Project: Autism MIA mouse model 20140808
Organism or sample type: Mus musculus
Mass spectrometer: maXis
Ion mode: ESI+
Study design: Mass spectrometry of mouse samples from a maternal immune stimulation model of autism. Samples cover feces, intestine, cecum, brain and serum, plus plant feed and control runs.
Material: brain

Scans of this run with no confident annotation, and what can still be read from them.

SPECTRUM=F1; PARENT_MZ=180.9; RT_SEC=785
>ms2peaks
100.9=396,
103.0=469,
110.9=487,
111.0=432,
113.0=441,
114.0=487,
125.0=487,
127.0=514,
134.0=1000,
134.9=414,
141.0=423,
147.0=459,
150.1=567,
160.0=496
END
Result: Likely inorganic or metal-containing ion.

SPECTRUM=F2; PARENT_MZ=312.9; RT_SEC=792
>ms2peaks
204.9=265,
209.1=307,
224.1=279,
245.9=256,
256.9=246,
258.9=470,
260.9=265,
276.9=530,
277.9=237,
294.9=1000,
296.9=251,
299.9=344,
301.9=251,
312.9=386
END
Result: Likely inorganic or metal-containing ion.

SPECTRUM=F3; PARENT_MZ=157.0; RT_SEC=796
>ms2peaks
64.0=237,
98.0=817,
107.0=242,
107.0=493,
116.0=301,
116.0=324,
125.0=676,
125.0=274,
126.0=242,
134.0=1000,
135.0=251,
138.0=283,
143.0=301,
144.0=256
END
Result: Likely inorganic or metal-containing ion.

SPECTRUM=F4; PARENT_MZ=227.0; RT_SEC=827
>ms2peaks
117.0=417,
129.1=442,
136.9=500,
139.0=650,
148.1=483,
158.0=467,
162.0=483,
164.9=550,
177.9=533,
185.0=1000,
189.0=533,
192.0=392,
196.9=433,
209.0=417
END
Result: Likely inorganic or metal-containing ion.

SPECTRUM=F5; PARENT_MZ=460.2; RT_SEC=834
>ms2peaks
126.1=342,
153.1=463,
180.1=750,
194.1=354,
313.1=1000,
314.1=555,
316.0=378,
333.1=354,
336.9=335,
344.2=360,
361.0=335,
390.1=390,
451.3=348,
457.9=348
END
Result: [M+H]+ of C20H25N7O6; best candidate, uncertain: 5-methyltetrahydrofolic acid, CN1c2c(nc(N)[nH]c2=O)NCC1CNc1ccc(C(=O)NC(CCC(=O)O)C(=O)O)cc1.

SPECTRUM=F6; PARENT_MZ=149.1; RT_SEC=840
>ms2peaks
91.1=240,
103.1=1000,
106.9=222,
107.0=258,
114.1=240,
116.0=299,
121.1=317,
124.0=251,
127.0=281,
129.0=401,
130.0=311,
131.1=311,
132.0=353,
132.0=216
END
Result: Ion C9H9O2+, likely [M+H]+ of C9H8O2; structure open.

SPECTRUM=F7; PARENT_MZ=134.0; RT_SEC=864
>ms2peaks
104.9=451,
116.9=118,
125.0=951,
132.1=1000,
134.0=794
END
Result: Likely inorganic or metal-containing ion.

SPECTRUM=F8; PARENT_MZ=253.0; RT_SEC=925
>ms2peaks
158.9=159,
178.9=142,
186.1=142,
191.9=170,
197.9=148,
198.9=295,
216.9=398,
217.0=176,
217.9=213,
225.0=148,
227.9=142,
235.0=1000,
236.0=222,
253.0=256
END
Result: Likely inorganic or metal-containing ion.

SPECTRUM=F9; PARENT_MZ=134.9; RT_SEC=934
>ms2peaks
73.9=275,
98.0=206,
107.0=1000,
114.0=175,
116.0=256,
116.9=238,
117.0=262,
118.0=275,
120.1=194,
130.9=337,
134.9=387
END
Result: Likely inorganic or metal-containing ion.

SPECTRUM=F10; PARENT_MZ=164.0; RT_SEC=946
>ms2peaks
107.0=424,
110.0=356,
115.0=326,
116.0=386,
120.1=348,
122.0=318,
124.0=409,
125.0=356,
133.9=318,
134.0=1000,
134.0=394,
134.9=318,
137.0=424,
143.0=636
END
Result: Likely inorganic or metal-containing ion.

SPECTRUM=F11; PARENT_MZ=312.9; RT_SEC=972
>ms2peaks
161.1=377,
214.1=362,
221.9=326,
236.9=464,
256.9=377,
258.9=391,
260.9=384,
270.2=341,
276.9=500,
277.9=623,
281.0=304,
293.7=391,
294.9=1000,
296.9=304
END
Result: Likely inorganic or metal-containing ion.

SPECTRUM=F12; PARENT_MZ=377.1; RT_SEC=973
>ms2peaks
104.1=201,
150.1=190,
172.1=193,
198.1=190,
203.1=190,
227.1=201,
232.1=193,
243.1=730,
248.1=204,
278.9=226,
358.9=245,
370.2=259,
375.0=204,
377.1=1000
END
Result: [M+H]+ of C17H20N4O6; best candidate, uncertain: Riboflavin, Cc1cc2nc3c(=O)[nH]c(=O)nc-3n(CC(O)C(O)C(O)CO)c2cc1C.

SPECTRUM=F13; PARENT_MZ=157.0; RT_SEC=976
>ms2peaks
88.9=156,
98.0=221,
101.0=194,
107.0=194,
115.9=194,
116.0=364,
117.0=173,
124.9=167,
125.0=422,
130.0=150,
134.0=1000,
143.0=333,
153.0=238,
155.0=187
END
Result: Likely inorganic or metal-containing ion.

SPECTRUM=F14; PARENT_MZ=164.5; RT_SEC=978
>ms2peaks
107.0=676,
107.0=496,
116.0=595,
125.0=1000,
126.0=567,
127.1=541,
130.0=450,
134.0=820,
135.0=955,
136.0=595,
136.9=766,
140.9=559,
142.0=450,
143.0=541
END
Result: Likely inorganic or metal-containing ion.

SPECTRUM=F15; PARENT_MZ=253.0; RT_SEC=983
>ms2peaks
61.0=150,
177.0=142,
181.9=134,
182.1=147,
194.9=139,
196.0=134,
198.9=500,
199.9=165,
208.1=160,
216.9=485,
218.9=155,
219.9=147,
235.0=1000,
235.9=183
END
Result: Likely inorganic or metal-containing ion.
